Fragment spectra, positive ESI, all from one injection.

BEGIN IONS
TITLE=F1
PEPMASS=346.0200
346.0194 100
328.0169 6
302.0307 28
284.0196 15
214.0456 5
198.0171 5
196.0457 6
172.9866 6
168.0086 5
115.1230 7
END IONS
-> Neutral losses: CO2 to 302.0307. Fragments with one fitting formula: 115.1230 C6H15N2+. Elutes at 1.0 min.

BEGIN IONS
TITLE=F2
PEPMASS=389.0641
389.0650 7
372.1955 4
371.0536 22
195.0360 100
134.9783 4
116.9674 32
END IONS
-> The ion at 195.0360 would be the monomer if this is a proton-bound dimer. Elutes at 1.0 min.

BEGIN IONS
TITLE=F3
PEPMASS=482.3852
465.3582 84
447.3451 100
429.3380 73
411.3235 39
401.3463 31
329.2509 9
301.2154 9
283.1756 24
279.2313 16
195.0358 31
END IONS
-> Formula candidates: C28H52NO5+ (score 0.33, explains 40%). Elutes at 1.0 min.

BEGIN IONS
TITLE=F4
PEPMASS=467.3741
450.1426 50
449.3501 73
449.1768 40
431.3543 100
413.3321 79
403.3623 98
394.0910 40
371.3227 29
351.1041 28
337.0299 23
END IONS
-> Neutral losses: 2 H2O to 431.3543, CH2O2 + H2O to 403.3623. Elutes at 1.0 min.

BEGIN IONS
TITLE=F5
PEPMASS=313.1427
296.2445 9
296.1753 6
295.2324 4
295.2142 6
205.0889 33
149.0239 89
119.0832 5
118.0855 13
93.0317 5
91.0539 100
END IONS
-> [M+H]+ of C19H20O4; probably Benzyl butyl phthalate, CCCCOC(=O)c1ccccc1C(=O)OCc1ccccc1 or a near isomer. Class: Benzene and substituted derivatives. This scan alone may not settle the call. Elutes at 1.0 min.
Peak formulas, by exact mass: 149.0239 C8H5O3+ | 91.0539 C7H7+
Candidates for C19H20O4 [M+H]+, with the chance of each: Benzyl butyl phthalate, CCCCOC(=O)c1ccccc1C(=O)OCc1ccccc1, p=0.79 | something else, p=0.21

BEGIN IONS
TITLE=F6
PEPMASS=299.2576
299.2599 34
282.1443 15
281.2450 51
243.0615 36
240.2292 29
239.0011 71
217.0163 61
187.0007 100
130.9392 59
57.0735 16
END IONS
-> Tentative composition C18H35O3+. Some main peaks are unassigned, so the spectrum may be mixed. Elutes at 1.0 min.

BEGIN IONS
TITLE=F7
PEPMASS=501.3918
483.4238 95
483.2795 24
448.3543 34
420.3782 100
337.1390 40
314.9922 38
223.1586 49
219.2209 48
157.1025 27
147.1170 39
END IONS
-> Fragments with one fitting formula: 157.1025 C12H13+, 147.1170 C11H15+. Elutes at 1.1 min.

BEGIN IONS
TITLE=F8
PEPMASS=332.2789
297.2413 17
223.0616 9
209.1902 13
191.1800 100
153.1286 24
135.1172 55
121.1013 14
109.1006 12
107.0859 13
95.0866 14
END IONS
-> C18H38NO4+; most likely C18H34O4 as [M+NH4]+. No structure assigned. Elutes at 0.9 min.
Peak formulas, by exact mass: 297.2413 C18H33O3+ (loss of H2O + NH3) | 153.1286 C10H17O+ | 135.1172 C10H15+ | 121.1013 C9H13+ | 109.1006 C8H13+ | 107.0859 C8H11+ | 95.0866 C7H11+
Candidates for C18H34O4 [M+NH4]+, with the chance of each: CC(C)CC(C)(C#CC(C)(CC(C)C)OCCO)OCCO, p=0.49 | 2-(2-hydroxyethoxy)ethyl (Z)-tetradec-9-enoate, CCCCC=CCCCCCCCC(=O)OCCOCCO, p=0.04 | something else, p=0.47

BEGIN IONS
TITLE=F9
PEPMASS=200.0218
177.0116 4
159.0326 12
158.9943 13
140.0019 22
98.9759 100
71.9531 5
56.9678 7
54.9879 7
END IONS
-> Reads as calcium adduct ion (CaC6H10NO4+). Elutes at 0.9 min.

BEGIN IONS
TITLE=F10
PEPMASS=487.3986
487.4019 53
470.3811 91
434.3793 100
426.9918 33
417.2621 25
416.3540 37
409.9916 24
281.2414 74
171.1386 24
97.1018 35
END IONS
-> Tentative composition C28H55O6+. This scan alone may not settle the call. Elutes at 1.1 min.

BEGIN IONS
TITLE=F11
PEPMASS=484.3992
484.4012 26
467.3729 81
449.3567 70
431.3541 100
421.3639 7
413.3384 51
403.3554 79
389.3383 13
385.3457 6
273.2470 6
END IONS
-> Tentative composition C28H54NO5+. This ion alone may not settle the call. Elutes at 1.0 min.
Peak formulas, by exact mass: 484.4012 C28H54NO5+ precursor | 467.3729 C28H51O5+ (loss of NH3) | 431.3541 C28H47O3+ (loss of 2 H2O + NH3) | 403.3554 C27H47O2+ (loss of CH7NO3) | 385.3457 C27H45O+ (loss of CH9NO4)

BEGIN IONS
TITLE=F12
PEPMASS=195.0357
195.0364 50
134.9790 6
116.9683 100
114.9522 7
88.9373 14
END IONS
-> Reads as inorganic or metal-containing ion. Elutes at 0.9 min.

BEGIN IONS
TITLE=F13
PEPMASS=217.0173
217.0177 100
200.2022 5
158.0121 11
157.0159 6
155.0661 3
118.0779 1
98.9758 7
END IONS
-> Reads as iron adduct ion (FeC10H11NO+). Elutes at 1.0 min.

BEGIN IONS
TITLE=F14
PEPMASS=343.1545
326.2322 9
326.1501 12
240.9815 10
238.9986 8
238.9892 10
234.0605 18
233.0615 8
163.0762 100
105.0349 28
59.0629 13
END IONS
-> [M+H]+ of C20H22O5; best candidate, uncertain: Di(propylene glycol) dibenzoate, CC(COCC(C)OC(=O)c1ccccc1)OC(=O)c1ccccc1. Class: Benzene and substituted derivatives. This scan alone may not settle the call. Elutes at 1.0 min.
Peak formulas, by exact mass: 326.1501 C20H22O4+• | 163.0762 C10H11O2+
Candidates for C20H22O5 [M+H]+, with the chance of each: Di(propylene glycol) dibenzoate, CC(COCC(C)OC(=O)c1ccccc1)OC(=O)c1ccccc1, p=0.57 | 2-(2-benzoyloxypropoxy)propyl benzoate, CC(COC(=O)c1ccccc1)OCC(C)OC(=O)c1ccccc1, p=0.10 | 3-(3-benzoyloxypropoxy)propyl benzoate, O=C(OCCCOCCCOC(=O)c1ccccc1)c1ccccc1, p=0.09 | 2-(1-benzoyloxypropan-2-yloxy)propyl benzoate, CC(COC(=O)c1ccccc1)OC(C)COC(=O)c1ccccc1, p=0.08 | something else, p=0.16

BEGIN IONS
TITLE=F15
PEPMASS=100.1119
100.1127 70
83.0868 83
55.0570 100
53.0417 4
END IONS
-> Composition C6H14N+; not identified further. Elutes at 1.0 min.

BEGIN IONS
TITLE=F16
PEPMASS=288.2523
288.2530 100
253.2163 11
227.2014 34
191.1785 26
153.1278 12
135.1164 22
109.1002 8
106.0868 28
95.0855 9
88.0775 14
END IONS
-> [M+H]+ of C16H33NO3; a weak lead is Lauryl diethanolamide, CCCCCCCCCCCC(=O)N(CCO)CCO or something close to it. Class: Fatty Acyls. Elutes at 1.0 min.
Peak formulas, by exact mass: 288.2530 C16H34NO3+ precursor | 253.2163 C16H29O2+ (loss of H2O + NH3) | 227.2014 C14H27O2+ (loss of C2H7NO) | 153.1278 C10H17O+ | 135.1164 C10H15+ | 106.0868 C4H12NO2+ | 95.0855 C7H11+
Candidates for C16H33NO3 [M+H]+, with the chance of each: Lauryl diethanolamide, CCCCCCCCCCCC(=O)N(CCO)CCO, p=0.62 | something else, p=0.38

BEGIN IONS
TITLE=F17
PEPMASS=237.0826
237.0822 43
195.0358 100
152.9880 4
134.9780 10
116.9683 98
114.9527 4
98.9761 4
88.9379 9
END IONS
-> Reads as calcium adduct ion (CaC8H21O3S+). Elutes at 1.0 min.

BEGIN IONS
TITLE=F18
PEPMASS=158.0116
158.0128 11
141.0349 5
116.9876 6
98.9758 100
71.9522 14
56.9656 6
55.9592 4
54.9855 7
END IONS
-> Reads as inorganic or metal-containing ion. Elutes at 1.1 min.

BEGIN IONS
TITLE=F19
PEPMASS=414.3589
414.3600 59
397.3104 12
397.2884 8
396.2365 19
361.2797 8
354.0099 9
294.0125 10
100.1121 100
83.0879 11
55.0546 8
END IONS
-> Fragments with one fitting formula: 100.1121 C6H14N+, 55.0546 C4H7+. Elutes at 0.9 min.

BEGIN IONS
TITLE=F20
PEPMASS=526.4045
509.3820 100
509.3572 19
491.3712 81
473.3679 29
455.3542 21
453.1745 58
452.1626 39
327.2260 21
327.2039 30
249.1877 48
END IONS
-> Neutral losses: NH3 to 509.3820, H2O + NH3 to 491.3712. Elutes at 1.0 min.

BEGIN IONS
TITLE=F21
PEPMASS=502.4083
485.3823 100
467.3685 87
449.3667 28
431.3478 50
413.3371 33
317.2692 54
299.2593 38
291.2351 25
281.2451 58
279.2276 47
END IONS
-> Neutral losses: NH3 to 485.3823. Elutes at 1.0 min.

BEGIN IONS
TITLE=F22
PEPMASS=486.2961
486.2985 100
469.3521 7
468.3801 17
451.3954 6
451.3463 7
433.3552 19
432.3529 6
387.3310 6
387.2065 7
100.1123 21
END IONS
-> Fragments with one fitting formula: 100.1123 C6H14N+. Elutes at 0.8 min.

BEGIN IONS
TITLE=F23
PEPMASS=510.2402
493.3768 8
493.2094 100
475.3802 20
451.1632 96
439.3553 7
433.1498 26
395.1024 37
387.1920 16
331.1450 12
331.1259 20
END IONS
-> Tentative composition C22H42NO8P2+. This scan alone may not settle the call. Elutes at 0.9 min.
Peak formulas, by exact mass: 493.2094 C22H39O8P2+ (loss of NH3) | 451.1632 C19H33O8P2+ (loss of C3H9N) | 395.1024 C15H25O8P2+

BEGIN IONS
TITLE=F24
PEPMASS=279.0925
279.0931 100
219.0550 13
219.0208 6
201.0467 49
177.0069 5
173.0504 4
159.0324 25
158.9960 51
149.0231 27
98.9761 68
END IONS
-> Composition C18H16OP+; not identified further. Some main peaks are unassigned, so the spectrum may be mixed. Elutes at 1.0 min.

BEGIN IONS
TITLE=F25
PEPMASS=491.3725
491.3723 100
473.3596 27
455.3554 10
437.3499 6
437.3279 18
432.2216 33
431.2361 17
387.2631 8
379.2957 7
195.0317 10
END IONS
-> Tentative composition C30H51O5+. Elutes at 1.1 min.

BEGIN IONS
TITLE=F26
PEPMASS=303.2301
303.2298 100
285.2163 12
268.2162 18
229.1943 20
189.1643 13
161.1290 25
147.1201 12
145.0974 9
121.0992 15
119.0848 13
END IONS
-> No confident match or formula. Elutes at 0.9 min.

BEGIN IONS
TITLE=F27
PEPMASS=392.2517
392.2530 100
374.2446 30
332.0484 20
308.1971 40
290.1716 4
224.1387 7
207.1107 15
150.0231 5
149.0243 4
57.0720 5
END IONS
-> Tentative composition C21H34N3O4+. This scan alone may not settle the call. Elutes at 0.8 min.
Peak formulas, by exact mass: 392.2530 C21H34N3O4+ precursor | 374.2446 C21H32N3O3+ (loss of H2O) | 308.1971 C16H26N3O3+ (loss of C5H8O) | 224.1387 C11H18N3O2+ | 149.0243 C8H5O3+

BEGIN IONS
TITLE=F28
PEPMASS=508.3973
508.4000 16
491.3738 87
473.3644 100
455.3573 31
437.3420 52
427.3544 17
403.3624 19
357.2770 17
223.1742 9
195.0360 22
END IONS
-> C30H54NO5+; most likely C30H50O5 as [M+NH4]+. No structure assigned. This scan alone may not settle the call. Elutes at 1.1 min.
Peak formulas, by exact mass: 508.4000 C30H54NO5+ precursor | 491.3738 C30H51O5+ (loss of NH3) | 473.3644 C30H49O4+ (loss of H2O + NH3) | 437.3420 C30H45O2+ (loss of H9NO3)

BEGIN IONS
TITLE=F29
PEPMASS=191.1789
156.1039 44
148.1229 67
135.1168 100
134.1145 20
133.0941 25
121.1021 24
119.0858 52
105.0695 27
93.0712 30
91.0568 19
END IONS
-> Neutral losses: C4H8 to 135.1168. Fragments with one fitting formula: 135.1168 C10H15+, 121.1021 C9H13+, 119.0858 C9H11+, 105.0695 C8H9+. Elutes at 0.9 min.

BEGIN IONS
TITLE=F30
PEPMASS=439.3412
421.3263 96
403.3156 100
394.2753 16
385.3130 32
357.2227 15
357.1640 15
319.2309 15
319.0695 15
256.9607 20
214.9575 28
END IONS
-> Tentative composition C26H47O5+. This scan alone may not settle the call. Elutes at 0.8 min.

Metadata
Source: Homo sapiens
Sample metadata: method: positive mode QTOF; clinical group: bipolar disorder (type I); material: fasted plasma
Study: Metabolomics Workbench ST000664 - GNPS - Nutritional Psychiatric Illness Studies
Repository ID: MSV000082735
